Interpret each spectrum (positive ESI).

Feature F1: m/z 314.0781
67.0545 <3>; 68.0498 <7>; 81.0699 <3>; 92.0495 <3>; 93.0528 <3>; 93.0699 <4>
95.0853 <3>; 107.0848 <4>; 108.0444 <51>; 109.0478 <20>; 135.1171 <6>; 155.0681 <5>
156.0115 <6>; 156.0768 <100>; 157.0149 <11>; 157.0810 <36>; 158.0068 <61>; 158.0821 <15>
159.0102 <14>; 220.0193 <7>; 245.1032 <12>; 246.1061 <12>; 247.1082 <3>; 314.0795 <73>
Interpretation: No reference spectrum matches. No confident formula. By mass alone: 156.0768 C6H10N3O2+, 135.1171 C10H15+, 108.0444 C6H6NO+, 68.0498 C4H6N+. Elutes at 219 s.

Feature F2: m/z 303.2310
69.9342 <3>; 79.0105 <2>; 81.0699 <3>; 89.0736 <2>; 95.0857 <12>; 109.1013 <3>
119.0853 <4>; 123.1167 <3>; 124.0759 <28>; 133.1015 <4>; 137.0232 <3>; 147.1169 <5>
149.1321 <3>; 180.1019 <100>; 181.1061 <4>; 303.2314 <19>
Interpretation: The ion is C20H31O2+. A better scan would help confirm this. Much of the strong signal is not assigned to this ion. Elutes at 222 s.

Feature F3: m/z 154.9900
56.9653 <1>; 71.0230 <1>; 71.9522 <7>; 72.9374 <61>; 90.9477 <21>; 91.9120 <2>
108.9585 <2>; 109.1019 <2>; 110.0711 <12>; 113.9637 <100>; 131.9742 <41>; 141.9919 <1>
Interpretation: Reads as inorganic or metal-containing ion. Estimated probability 0.80. Elutes at 222 s.

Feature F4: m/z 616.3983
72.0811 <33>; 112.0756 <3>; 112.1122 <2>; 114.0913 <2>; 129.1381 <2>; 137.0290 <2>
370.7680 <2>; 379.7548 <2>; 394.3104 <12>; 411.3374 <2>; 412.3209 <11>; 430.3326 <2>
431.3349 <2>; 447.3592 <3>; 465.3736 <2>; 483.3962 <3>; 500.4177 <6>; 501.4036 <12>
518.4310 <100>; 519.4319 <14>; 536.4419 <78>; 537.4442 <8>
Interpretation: C31H58N3O7S+; most likely C31H57N3O7S as [M+H]+. No structure assigned. Class: Steroids and steroid derivatives. Estimated probability 0.87. Elutes at 224 s.
Candidates for C31H57N3O7S [M+H]+, with the chance of each: CC(CCC(=O)NCCCCNCCCN)C1CCC2C3C(O)CC4CC(OS(=O)(=O)O)CCC4(C)C3CC(O)C12C (in silico) (0.07); CC(CCC(=O)NCCCNCCCCN)C1CCC2C3C(O)CC4CC(OS(=O)(=O)O)CCC4(C)C3CC(O)C12C (in silico) (0.07); not listed (0.86)
Peak formulas, by exact mass: 536.4419 C31H58N3O4+ loss of SO3; 518.4310 C31H56N3O3+ loss of H2O4S; 394.3104 C19H44N3O3S+; 72.0811 C4H10N+

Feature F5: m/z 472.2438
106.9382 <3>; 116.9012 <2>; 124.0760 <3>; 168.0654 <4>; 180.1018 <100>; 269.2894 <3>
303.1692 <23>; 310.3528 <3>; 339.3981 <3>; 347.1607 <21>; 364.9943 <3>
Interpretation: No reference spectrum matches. Ranked ion formulas (unconfirmed): C25H34N3O6+ (70% of fragment height). Elutes at 227 s.

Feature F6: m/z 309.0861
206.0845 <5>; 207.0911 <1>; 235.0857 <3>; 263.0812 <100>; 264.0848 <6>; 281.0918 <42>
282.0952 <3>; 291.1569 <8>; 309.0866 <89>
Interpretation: [M+H]+ of C17H12N2O4, probably Flazin, O=C(O)c1cc2c([nH]c3ccccc32)c(-c2ccc(CO)o2)n1. Estimated probability 0.75. Elutes at 228 s.
Candidates for C17H12N2O4 [M+H]+, with the chance of each: Flazin, O=C(O)c1cc2c([nH]c3ccccc32)c(-c2ccc(CO)o2)n1 (0.75); not listed (0.25)
Peak formulas, by exact mass: 309.0866 C17H13N2O4+ precursor; 281.0918 C16H13N2O3+ loss of CO; 263.0812 C16H11N2O2+ loss of CH2O2

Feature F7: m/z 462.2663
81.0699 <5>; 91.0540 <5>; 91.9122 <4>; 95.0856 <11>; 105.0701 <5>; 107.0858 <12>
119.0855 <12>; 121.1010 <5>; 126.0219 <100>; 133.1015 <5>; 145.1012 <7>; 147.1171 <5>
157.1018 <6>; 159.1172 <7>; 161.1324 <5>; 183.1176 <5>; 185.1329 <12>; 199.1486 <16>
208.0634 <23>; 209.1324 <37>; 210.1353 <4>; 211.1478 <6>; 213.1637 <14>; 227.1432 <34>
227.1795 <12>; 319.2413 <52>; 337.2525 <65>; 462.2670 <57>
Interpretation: Tentative composition C26H40NO4S+. Estimated probability 0.64. Elutes at 231 s.
Peak formulas, by exact mass: 462.2670 C26H40NO4S+ precursor; 337.2525 C24H33O+ loss of C2H7NO3S; 319.2413 C24H31+ loss of C2H9NO4S; 227.1795 C17H23+; 227.1432 C16H19O+; 213.1637 C16H21+; 211.1478 C16H19+; 209.1324 C16H17+; 208.0634 C7H14NO4S+; 199.1486 C15H19+; 185.1329 C14H17+; 183.1176 C14H15+; 161.1324 C12H17+; 159.1172 C12H15+; 157.1018 C12H13+; 147.1171 C11H15+; 145.1012 C11H13+; 133.1015 C10H13+; 126.0219 C2H8NO3S+; 121.1010 C9H13+; 119.0855 C9H11+; 107.0858 C8H11+; 105.0701 C8H9+; 95.0856 C7H11+; 91.0540 C7H7+; 81.0699 C6H9+

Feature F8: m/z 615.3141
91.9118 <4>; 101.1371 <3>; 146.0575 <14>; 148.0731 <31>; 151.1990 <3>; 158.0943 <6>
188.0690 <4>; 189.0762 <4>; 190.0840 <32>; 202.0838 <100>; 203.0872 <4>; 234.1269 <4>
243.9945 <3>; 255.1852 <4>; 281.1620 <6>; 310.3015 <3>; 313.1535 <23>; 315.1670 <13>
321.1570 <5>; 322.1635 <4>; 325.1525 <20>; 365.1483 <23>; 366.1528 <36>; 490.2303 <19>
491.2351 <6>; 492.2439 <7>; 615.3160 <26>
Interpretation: [M+Na]+ of C33H44N4O6; best candidate, uncertain: Urobilinogen, CCC1=C(C)C(Cc2[nH]c(Cc3[nH]c(CC4NC(=O)C(C)=C4CC)c(C)c3CCC(=O)O)c(CCC(=O)O)c2C)NC1=O. Class: Tetrapyrroles and derivatives. Estimated probability 0.62. Elutes at 231 s.
Candidates for C33H44N4O6 [M+Na]+, with the chance of each: Urobilinogen, CCC1=C(C)C(Cc2[nH]c(Cc3[nH]c(CC4NC(=O)C(C)=C4CC)c(C)c3CCC(=O)O)c(CCC(=O)O)c2C)NC1=O (0.62); CCC1=C(C)C(Cc2[nH]c(Cc3[nH]c(CC4NC(=O)C(CC)=C4C)c(C)c3CCC(=O)O)c(CCC(=O)O)c2C)NC1=O (0.04); not listed (0.34)
Peak formulas, by exact mass: 615.3160 C33H44N4NaO6+ precursor; 490.2303 C26H33N3NaO5+ loss of C7H11NO; 366.1528 C16H22N4O6+•; 325.1525 C17H22N2NaO3+; 234.1269 C17H16N+; 202.0838 C10H13NNaO2+; 190.0840 C9H13NNaO2+; 158.0943 C9H13NNa+; 148.0731 C7H11NNaO+; 146.0575 C7H9NNaO+

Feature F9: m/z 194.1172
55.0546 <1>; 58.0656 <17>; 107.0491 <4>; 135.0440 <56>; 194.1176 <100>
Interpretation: [M]+ of C11H16NO2; best candidate, uncertain: (4-carboxyphenyl)methyl-trimethylazanium, C[N+](C)(C)Cc1ccc(C(=O)O)cc1. Estimated probability 0.58. Elutes at 235 s.
Candidates for C11H16NO2 [M]+, with the chance of each: (4-carboxyphenyl)methyl-trimethylazanium, C[N+](C)(C)Cc1ccc(C(=O)O)cc1 (0.58); (3-carboxyphenyl)methyl-trimethylazanium, C[N+](C)(C)Cc1cccc(C(=O)O)c1 (0.06); not listed (0.36)
Peak formulas, by exact mass: 194.1176 C11H16NO2+ precursor; 135.0440 C8H7O2+ loss of C3H9N; 107.0491 C7H7O+ loss of C4H9NO; 58.0656 C3H8N+ loss of C8H8O2

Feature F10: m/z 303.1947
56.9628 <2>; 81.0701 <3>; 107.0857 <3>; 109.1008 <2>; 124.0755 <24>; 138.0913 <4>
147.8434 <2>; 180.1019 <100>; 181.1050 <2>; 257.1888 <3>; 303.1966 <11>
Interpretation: The ion is C19H27O3+. A better scan would help confirm this. Much of the strong signal is not assigned to this ion. Elutes at 236 s.

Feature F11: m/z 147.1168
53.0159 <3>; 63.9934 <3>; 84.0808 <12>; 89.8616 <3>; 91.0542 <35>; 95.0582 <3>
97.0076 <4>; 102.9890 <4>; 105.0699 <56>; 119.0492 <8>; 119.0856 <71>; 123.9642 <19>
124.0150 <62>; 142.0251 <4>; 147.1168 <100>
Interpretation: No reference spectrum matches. No confident formula. Mass differences fit C2H4 to 119.0856, C3H6 to 105.0699, C4H8 to 91.0542. By mass alone: 119.0856 C9H11+, 105.0699 C8H9+, 91.0542 C7H7+. Often a marker: 91.0542 (benzyl or tropylium); isomers are possible. Elutes at 244 s.

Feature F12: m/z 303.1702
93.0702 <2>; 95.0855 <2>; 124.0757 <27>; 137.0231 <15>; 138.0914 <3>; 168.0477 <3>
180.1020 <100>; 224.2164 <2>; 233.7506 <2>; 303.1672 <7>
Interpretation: Tentative composition C17H23N2O3+. Estimated probability 0.53. Elutes at 248 s.
Peak formulas, by exact mass: 303.1672 C17H23N2O3+ precursor; 180.1020 C10H14NO2+ loss of C7H9NO; 137.0231 C7H5O3+ loss of C10H18N2; 124.0757 C7H10NO+ loss of C10H13NO2

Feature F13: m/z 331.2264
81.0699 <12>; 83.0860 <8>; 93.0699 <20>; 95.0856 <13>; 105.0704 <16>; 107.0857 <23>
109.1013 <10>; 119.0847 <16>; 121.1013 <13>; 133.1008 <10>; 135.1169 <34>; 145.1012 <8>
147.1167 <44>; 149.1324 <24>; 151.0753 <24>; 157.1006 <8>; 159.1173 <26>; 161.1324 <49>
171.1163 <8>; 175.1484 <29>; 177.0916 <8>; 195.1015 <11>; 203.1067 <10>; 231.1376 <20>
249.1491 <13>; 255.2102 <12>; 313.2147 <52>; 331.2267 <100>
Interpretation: The ion is C21H31O3+. Estimated probability 0.99. Elutes at 248 s.
Peak formulas, by exact mass: 331.2267 C21H31O3+ precursor; 255.2102 C19H27+ loss of C2H4O3; 249.1491 C15H21O3+ loss of C6H10; 231.1376 C15H19O2+ loss of C6H12O; 203.1067 C13H15O2+ loss of C8H16O; 195.1015 C11H15O3+ loss of C10H16; 177.0916 C11H13O2+ loss of C10H18O; 175.1484 C13H19+ loss of C8H12O3; 171.1163 C13H15+ loss of C8H16O3; 161.1324 C12H17+ loss of C9H14O3; 159.1173 C12H15+ loss of C9H16O3; 157.1006 C12H13+ loss of C9H18O3; 151.0753 C9H11O2+ loss of C12H20O; 149.1324 C11H17+ loss of C10H14O3; 147.1167 C11H15+ loss of C10H16O3; 145.1012 C11H13+ loss of C10H18O3; 135.1169 C10H15+ loss of C11H16O3; 133.1008 C10H13+ loss of C11H18O3; 121.1013 C9H13+; 119.0847 C9H11+; 109.1013 C8H13+; 107.0857 C8H11+; 105.0704 C8H9+; 95.0856 C7H11+; 93.0699 C7H9+; 83.0860 C6H11+; 81.0699 C6H9+

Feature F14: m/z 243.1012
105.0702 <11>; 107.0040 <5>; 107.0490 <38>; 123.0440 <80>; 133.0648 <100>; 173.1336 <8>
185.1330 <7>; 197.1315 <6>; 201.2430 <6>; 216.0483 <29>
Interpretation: [M+H]+ of C15H14O3, probably Equol, Oc1ccc(C2COc3cc(O)ccc3C2)cc1. Estimated probability 0.88. Elutes at 251 s.
Candidates for C15H14O3 [M+H]+, with the chance of each: Equol, Oc1ccc(C2COc3cc(O)ccc3C2)cc1 (0.88); not listed (0.12)
Peak formulas, by exact mass: 133.0648 C9H9O+ loss of C6H6O2; 123.0440 C7H7O2+ loss of C8H8O; 107.0490 C7H7O+ hydroxybenzyl; 105.0702 C8H9+ loss of C7H6O3

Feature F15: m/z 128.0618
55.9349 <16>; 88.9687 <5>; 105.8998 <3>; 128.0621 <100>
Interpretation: Reads as inorganic or metal-containing ion. A better scan would help confirm this. Estimated probability 0.78. Elutes at 252 s.

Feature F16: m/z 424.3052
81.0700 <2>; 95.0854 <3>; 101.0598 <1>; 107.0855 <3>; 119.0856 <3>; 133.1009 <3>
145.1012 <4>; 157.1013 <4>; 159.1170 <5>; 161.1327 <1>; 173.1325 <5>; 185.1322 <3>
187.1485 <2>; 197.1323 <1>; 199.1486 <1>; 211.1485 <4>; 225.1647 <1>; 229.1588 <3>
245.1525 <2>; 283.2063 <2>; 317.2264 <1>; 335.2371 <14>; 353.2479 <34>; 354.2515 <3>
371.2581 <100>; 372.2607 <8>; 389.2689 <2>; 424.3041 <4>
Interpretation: [M+NH4]+ of C24H38O5; probably 3-Dehydrocholic acid, CC(CCC(=O)O)C1CCC2C3C(O)CC4CC(=O)CCC4(C)C3CC(O)C12C or a near isomer. Estimated probability 0.82. Elutes at 252 s.
Candidates for C24H38O5 [M+NH4]+, with the chance of each: 3-Dehydrocholic acid, CC(CCC(=O)O)C1CCC2C3C(O)CC4CC(=O)CCC4(C)C3CC(O)C12C (0.42); 6alpha,7alpha-Dihydroxy-3-oxo-5beta-cholan-24-oic Acid, CC(CCC(=O)O)C1CCC2C3C(O)C(O)C4CC(=O)CCC4(C)C3CCC12C (0.06); 6beta,12alpha-Dihydroxy-3-oxo-5beta-cholan-24-oic Acid, CC(CCC(=O)O)C1CCC2C3CC(O)C4CC(=O)CCC4(C)C3CC(O)C12C (0.05); CC(CCC(=O)O)C1CCC2C3CCC4CC(O)CC(=O)C4(C)C3CC(O)C12C (0.05); not listed (0.42)
Peak formulas, by exact mass: 424.3041 C24H42NO5+ precursor; 371.2581 C24H35O3+ loss of 2 H2O + NH3; 353.2479 C24H33O2+ loss of H9NO3; 335.2371 C24H31O+ loss of H11NO4; 173.1325 C13H17+; 159.1170 C12H15+

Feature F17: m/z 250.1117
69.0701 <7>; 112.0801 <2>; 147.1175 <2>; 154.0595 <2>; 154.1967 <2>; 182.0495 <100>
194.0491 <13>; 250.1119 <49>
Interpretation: [M+H]+ of C11H15N5S, probably N-(3-methylbut-2-enyl)-2-methylsulfanyl-7H-purin-6-amine, CSc1nc(NCC=C(C)C)c2[nH]cnc2n1. Estimated probability 0.74. Elutes at 252 s.
Candidates for C11H15N5S [M+H]+, with the chance of each: N-(3-methylbut-2-enyl)-2-methylsulfanyl-7H-purin-6-amine, CSc1nc(NCC=C(C)C)c2[nH]cnc2n1 (0.74); not listed (0.26)
Peak formulas, by exact mass: 250.1119 C11H16N5S+ precursor; 194.0491 C7H8N5S+ (*CNc1nc(SC)nc2nc[nH]c12); 182.0495 C6H8N5S+ (*Nc1nc(SC)nc2nc[nH]c12); 69.0701 C5H9+ (*CC=C(C)C)

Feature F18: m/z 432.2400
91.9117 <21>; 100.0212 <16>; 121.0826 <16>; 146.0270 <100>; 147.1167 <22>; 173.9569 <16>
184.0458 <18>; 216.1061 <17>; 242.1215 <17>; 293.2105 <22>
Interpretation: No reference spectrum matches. Ranked ion formulas (unconfirmed): C21H38NO6S+ (65% of fragment height). By mass alone: 147.1167 C11H15+. Elutes at 254 s.

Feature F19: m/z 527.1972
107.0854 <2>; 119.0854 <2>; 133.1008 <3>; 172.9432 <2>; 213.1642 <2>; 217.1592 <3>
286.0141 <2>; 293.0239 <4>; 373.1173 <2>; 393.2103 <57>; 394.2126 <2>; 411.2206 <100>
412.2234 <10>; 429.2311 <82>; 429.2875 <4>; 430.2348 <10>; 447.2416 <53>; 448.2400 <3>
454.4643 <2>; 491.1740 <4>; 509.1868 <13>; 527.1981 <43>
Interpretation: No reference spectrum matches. No confident formula. Mass differences fit H2O to 509.1868, SO3 to 447.2416. Elutes at 255 s.

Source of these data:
Species: Mus musculus
Mass spectrometer: Q Exactive
Preparation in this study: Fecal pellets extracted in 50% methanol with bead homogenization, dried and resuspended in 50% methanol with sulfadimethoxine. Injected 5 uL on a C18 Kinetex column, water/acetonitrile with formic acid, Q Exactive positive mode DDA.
Setting: normal light:dark cycle
Strain: C57BL/6N
Treatment: heat-killed Mycobacterium vaccae immunization (vs vehicle)
Method: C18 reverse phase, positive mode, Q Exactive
Material: feces
Time: day -1
Latitude and longitude as deposited: 40.10 N, 107.25 W
Social defeat: SD
Project: ONR Primary - Stool
